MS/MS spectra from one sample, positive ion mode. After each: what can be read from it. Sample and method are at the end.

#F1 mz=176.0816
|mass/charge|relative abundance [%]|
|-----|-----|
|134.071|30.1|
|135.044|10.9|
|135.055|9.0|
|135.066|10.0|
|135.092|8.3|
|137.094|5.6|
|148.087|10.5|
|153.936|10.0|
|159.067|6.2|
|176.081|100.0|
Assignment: C9H10N3O+; most likely C9H9N3O as [M+H]+. No structure assigned. Observed at 550 s.

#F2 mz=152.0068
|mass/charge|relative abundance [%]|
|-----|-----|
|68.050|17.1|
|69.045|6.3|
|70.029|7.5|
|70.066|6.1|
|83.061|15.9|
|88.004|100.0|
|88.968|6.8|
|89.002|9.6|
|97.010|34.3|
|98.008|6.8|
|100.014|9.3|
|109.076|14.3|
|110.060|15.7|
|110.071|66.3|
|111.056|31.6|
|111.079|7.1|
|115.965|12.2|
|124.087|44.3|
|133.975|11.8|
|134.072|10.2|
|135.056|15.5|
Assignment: No confident match or formula. Observed at 564 s.

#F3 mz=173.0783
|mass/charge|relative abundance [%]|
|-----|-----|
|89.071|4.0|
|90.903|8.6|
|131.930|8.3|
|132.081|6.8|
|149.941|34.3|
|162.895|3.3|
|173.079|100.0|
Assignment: Likely inorganic or metal-containing ion. Observed at 558 s.

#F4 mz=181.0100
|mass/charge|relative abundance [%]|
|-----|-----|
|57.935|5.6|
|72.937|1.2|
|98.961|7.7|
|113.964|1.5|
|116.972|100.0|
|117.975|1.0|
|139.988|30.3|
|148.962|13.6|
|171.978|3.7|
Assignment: Likely inorganic or metal-containing ion. Observed at 562 s.

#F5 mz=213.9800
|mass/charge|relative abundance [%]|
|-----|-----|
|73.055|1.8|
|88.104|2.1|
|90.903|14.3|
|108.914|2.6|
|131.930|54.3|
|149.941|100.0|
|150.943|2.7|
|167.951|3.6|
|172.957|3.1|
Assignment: Likely inorganic or metal-containing ion. Observed at 557 s.

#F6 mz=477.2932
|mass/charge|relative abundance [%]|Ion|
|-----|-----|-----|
|57.070|35.2|C4H9+|
|91.054|5.4||
|120.104|4.2||
|147.118|5.0||
|253.042|100.0||
|289.151|5.1||
|309.105|52.4|C16H19FO3P+ (loss of C12H24)|
|365.169|56.8|C20H27FO3P+ (loss of C8H16)|
|366.171|7.1||
Assignment: Ion formula probably C28H43FO3P+. Observed at 567 s.
Chance of each structure for C28H42FO3P [M+H]+: CC(C)(C)c1ccc(OP(=O)(F)Oc2ccc(C(C)(C)C)cc2C(C)(C)C)c(C(C)(C)C)c1 (0.49); not listed (0.51)

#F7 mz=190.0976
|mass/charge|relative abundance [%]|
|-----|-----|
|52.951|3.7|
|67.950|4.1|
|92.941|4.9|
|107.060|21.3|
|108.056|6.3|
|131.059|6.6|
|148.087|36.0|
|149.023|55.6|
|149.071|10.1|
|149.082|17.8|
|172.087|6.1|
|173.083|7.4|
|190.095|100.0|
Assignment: Neutral losses: H2O to 172.087, C2H2O to 148.087. Observed at 556 s.

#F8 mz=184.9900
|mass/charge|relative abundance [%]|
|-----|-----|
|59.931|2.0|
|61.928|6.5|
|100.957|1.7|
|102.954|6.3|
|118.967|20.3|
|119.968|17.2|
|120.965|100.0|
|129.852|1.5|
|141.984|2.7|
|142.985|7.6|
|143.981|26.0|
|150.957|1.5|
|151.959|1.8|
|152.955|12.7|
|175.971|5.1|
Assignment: Likely inorganic or metal-containing ion. Observed at 573 s.

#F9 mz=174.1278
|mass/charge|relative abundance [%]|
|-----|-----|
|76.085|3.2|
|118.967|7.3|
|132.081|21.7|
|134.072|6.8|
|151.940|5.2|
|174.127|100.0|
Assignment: C12H16N+; most likely C12H15N as [M+H]+. No structure assigned. Observed at 561 s.

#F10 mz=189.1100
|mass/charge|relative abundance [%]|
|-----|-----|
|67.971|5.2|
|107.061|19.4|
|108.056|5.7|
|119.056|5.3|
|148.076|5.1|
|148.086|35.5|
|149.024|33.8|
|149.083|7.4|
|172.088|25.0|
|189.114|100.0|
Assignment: Unknown. Observed at 556 s.

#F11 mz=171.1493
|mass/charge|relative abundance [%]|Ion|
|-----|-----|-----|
|55.055|2.4||
|59.914|2.1||
|72.045|56.1|C3H6NO+ (loss of C6H13N)|
|72.937|28.7||
|83.080|1.7||
|83.086|11.4|C6H11+ (loss of C3H8N2O)|
|88.932|9.5||
|88.938|1.7||
|89.071|73.8|C3H9N2O+ (loss of C6H10)|
|90.948|9.7||
|93.058|2.4||
|99.948|8.7||
|116.972|5.0||
|124.954|3.8||
|129.959|7.9||
|145.929|2.4||
|147.969|19.2||
|148.977|3.3||
|164.065|2.0||
|171.149|100.0|C9H19N2O+ precursor|
Assignment: Tentatively 3-Cyclohexyl-1,1-dimethylurea, CN(C)C(=O)NC1CCCCC1 (C9H18N2O, [M+H]+). Observed at 560 s.
Chance of each structure for C9H18N2O [M+H]+: 3-Cyclohexyl-1,1-dimethylurea, CN(C)C(=O)NC1CCCCC1 (0.58); not listed (0.42)

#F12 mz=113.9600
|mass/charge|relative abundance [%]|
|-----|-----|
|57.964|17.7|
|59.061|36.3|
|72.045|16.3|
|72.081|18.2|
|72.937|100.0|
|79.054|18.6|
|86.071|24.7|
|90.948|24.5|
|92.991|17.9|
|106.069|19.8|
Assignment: Likely inorganic or metal-containing ion. This scan alone may not settle the call. Observed at 562 s.

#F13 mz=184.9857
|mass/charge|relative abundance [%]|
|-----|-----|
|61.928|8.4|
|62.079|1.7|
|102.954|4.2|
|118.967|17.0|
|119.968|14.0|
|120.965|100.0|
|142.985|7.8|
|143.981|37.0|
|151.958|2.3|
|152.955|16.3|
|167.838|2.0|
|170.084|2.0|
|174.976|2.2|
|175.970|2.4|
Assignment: Likely inorganic or metal-containing ion. Observed at 552 s.

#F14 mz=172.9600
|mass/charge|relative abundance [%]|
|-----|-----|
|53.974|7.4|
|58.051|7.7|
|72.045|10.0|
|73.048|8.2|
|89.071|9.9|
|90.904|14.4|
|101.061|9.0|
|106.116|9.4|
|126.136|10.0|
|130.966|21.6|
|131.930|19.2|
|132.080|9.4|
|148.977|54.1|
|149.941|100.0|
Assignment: Likely inorganic or metal-containing ion. Observed at 556 s.

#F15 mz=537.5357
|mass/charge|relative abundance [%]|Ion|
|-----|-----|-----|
|69.051|3.4||
|195.767|3.8||
|281.296|31.3|C18H37N2+|
|282.279|100.0|C18H36NO+|
|282.308|4.9||
|283.283|5.8||
|299.307|25.1||
|368.825|4.2||
Assignment: [M+H]+ of C34H68N2O2; a weak lead is N-[2-(hexadecanoylamino)ethyl]hexadecanamide, CCCCCCCCCCCCCCCC(=O)NCCNC(=O)CCCCCCCCCCCCCCC or something close to it. Observed at 570 s.
Chance of each structure for C34H68N2O2 [M+H]+: N-[2-(hexadecanoylamino)ethyl]hexadecanamide, CCCCCCCCCCCCCCCC(=O)NCCNC(=O)CCCCCCCCCCCCCCC (0.68); not listed (0.32)

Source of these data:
Source: Rattus
Acquired on: Q Exactive
Preparation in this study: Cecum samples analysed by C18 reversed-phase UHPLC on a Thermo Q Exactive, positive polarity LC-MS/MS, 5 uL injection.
Run type: standard
Material: standard mix
Method: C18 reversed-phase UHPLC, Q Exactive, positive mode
Title: SEED - Rat Cecum
